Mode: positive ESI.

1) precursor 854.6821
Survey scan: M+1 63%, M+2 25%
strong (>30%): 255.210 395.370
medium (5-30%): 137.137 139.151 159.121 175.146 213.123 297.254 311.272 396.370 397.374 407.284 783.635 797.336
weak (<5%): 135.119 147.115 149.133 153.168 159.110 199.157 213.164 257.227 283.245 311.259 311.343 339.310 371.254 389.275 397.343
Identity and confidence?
[M+NH4]+ of C53H88O7; a weak lead is CCCCCCC=CCC=CCCCCCCCC(=O)OCC1OC(OC2CCC3(C)C(=CCC4C3CCC3(C)C(C(C)C=CC(C)C(C)C)CCC43)C2)C(O)C(O)C1O or something close to it. Retention time: 349 s. Energy setting: 20.
Ranked candidates for C53H88O7 [M+NH4]+: C=C(C)C(CC)CCC(C)C1CCC2C3CC=C4CC(OC5OC(COC(=O)CCCCCCCC=CCC=CCCCCC)C(O)C(O)C5O)CCC4(C)C3CCC12C 0.10 | CCCCCCC=CCC=CCCCCCCCC(=O)OCC1OC(OC2CCC3(C)C(=CCC4C3CCC3(C)C(C(C)C=CC(C)C(C)C)CCC43)C2)C(O)C(O)C1O 0.06 | none of these 0.84
Peak assignments: m/z 255.210 C19H27+ | m/z 311.272 C23H35+ | m/z 395.370 C29H47+ | m/z 397.343 C28H45O+

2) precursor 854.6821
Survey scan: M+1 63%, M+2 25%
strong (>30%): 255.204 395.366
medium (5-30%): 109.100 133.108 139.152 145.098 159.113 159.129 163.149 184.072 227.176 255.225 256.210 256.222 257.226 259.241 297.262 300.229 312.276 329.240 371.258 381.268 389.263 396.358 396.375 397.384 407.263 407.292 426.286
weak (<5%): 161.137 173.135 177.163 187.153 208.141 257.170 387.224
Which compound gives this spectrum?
Likely formula C53H88O7 ([M+NH4]+, ion C53H92NO7+). Likely class: Steroids and steroid derivatives. Retention time: 349 s. Energy setting: 20.
Peak assignments: m/z 109.100 C8H13+ | m/z 163.149 C12H19+ | m/z 177.163 C13H21+ | m/z 257.226 C19H29+ | m/z 259.241 C19H31+ | m/z 371.258 C24H35O3+ | m/z 395.366 C29H47+ | m/z 397.384 C29H49+ | m/z 407.292 C28H39O2+ | m/z 426.286 C23H40NO6+

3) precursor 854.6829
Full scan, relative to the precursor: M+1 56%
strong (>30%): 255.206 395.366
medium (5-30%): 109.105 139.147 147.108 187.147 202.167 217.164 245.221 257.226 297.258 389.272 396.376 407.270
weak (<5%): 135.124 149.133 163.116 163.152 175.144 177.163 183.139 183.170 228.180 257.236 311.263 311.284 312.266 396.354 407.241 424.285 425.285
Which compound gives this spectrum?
[M+NH4]+ of C53H88O7; probably CCCCCC=CCC=CCCCCCCCC(=O)OCC1OC(OC2CCC3(C)C(=CCC4C3CCC3(C)C(C(C)C=CC(CC)C(C)C)CCC43)C2)C(O)C(O)C1O or a near isomer. Likely class: Steroids and steroid derivatives. Retention time: 350 s. Energy setting: 20.
Peak assignments: m/z 139.147 C10H19+ | m/z 177.163 C13H21+ | m/z 187.147 C14H19+ | m/z 257.226 C19H29+ | m/z 297.258 C22H33+ | m/z 395.366 C29H47+ | m/z 407.270 C31H35+

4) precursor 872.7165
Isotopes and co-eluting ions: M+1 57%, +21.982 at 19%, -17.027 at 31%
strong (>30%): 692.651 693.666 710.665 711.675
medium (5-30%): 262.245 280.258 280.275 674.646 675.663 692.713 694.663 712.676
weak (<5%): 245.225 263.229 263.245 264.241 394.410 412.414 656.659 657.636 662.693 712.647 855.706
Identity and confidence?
Likely formula C50H97NO10 ([M+H]+, ion C50H98NO10+). Retention time: 346 s. Energy setting: 20.
Peak assignments: m/z 656.659 C41H86NO4+ | m/z 674.646 C44H84NO3+ (C6H14O7 lost) | m/z 675.663 C45H87O3+ (C5H11NO7 lost) | m/z 692.651 C44H86NO4+ (C6H12O6 lost) | m/z 692.713 C49H90N+ (CH8O10 lost) | m/z 710.665 C44H88NO5+ (C6H10O5 lost) | m/z 712.647 C43H86NO6+ (C7H12O4 lost)

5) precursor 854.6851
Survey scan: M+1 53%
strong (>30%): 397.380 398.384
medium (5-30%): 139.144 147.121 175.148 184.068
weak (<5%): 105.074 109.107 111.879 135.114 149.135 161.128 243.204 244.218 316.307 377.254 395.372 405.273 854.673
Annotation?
[M+NH4]+ of C53H88O7: CCC=CCC=CCC=CCCCCCCCC(=O)OCC1OC(OC2CCC3(C)C(=CCC4C3CCC3(C)C(C(C)CCC(CC)C(C)C)CCC43)C2)C(O)C(O)C1O, or an isomer much like it. A better scan would help confirm this. Retention time: 344 s. Energy setting: 20.
Ranked candidates for C53H88O7 [M+NH4]+: CCC=CCC=CCC=CCCCCCCCC(=O)OCC1OC(OC2CCC3(C)C(=CCC4C3CCC3(C)C(C(C)CCC(CC)C(C)C)CCC43)C2)C(O)C(O)C1O 0.24 | none of these 0.76
Peak assignments: m/z 175.148 C13H19+ | m/z 397.380 C29H49+

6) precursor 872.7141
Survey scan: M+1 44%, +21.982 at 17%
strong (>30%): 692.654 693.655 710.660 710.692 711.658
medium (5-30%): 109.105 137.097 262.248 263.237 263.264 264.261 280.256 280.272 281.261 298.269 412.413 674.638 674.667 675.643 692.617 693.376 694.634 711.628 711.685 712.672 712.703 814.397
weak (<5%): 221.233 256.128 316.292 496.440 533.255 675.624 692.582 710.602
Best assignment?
Likely formula C50H97NO10 ([M+H]+, ion C50H98NO10+). Likely class: Sphingolipids. Retention time: 346 s. Energy setting: 20.
Peak assignments: m/z 137.097 C9H13O+ | m/z 263.237 C18H31O+ | m/z 412.413 C26H54NO2+ | m/z 674.667 C48H84N+ (C2H14O10 lost) | m/z 692.617 C43H82NO5+ (C7H16O5 lost) | m/z 692.654 C44H86NO4+ (C6H12O6 lost) | m/z 693.655 C48H85O2+ (C2H13NO8 lost) | m/z 694.634 C43H84NO5+ (C7H14O5 lost) | m/z 710.660 C44H88NO5+ (C6H10O5 lost) | m/z 711.628 C47H83O4+ (C3H15NO6 lost) | m/z 711.658 C48H87O3+ (C2H11NO7 lost) | m/z 711.685 C45H91O5+ (C5H7NO5 lost) | m/z 712.703 C48H90NO2+ (C2H8O8 lost)

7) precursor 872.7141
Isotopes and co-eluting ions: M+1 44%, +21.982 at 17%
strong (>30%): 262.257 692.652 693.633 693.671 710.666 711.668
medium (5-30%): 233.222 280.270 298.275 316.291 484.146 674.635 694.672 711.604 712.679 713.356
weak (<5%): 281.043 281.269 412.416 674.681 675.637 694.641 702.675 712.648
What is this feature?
A weak lead: HexCer 44:1;O4, C50H97NO10, [M+H]+. Retention time: 346 s. Energy setting: 20.
Peak assignments: m/z 298.275 C18H36NO2+ | m/z 412.416 C26H54NO2+ | m/z 674.635 C40H84NO6+ (C10H14O4 lost) | m/z 675.637 C48H83O+ (C2H15NO9 lost) | m/z 692.652 C44H86NO4+ (C6H12O6 lost) | m/z 693.633 C44H85O5+ (C6H13NO5 lost) | m/z 693.671 C45H89O4+ (C5H9NO6 lost) | m/z 702.675 C46H88NO3+ (C4H10O7 lost) | m/z 710.666 C44H88NO5+ (C6H10O5 lost) | m/z 711.668 C48H87O3+ (C2H11NO7 lost) | m/z 712.648 C43H86NO6+ (C7H12O4 lost) | m/z 712.679 C44H90NO5+ (C6H8O5 lost)

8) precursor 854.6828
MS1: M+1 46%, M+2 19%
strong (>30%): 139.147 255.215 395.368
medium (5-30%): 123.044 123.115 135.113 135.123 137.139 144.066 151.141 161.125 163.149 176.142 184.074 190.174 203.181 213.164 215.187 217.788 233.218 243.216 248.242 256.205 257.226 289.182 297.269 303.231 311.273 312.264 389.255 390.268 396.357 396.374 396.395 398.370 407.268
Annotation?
[M+NH4]+ of C53H88O7; a weak lead is CCCCCCC=CCC=CCCCCCCCC(=O)OCC1OC(OC2CCC3(C)C(=CCC4C3CCC3(C)C(C(C)C=CC(C)C(C)C)CCC43)C2)C(O)C(O)C1O or something close to it. Likely class: Steroids and steroid derivatives. A better scan would help confirm this. Retention time: 349 s. Energy setting: 20.
Ranked candidates for C53H88O7 [M+NH4]+: C=C(C)C(CC)CCC(C)C1CCC2C3CC=C4CC(OC5OC(COC(=O)CCCCCCCC=CCC=CCCCCC)C(O)C(O)C5O)CCC4(C)C3CCC12C 0.08 | CCCCCCC=CCC=CCCCCCCCC(=O)OCC1OC(OC2CCC3(C)C(=CCC4C3CCC3(C)C(C(C)C=CC(C)C(C)C)CCC43)C2)C(O)C(O)C1O 0.05 | none of these 0.87
Peak assignments: m/z 123.044 C7H7O2+ | m/z 123.115 C9H15+ | m/z 139.147 C10H19+ | m/z 163.149 C12H19+ | m/z 176.142 C12H18N+ | m/z 184.074 C12H10NO+ | m/z 203.181 C15H23+ | m/z 213.164 C16H21+ | m/z 256.205 C18H26N+ | m/z 257.226 C19H29+ | m/z 289.182 C18H25O3+ | m/z 303.231 C20H31O2+ | m/z 311.273 C23H35+ | m/z 389.255 C20H37O7+ | m/z 390.268 C23H36NO4+ | m/z 395.368 C29H47+

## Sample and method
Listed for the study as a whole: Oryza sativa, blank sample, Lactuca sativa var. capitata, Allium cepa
Instrument: Waters Xevo G2 Q-Tof
Sample: tissue: pericarp; organism: Actinidia deliciosa
Dataset: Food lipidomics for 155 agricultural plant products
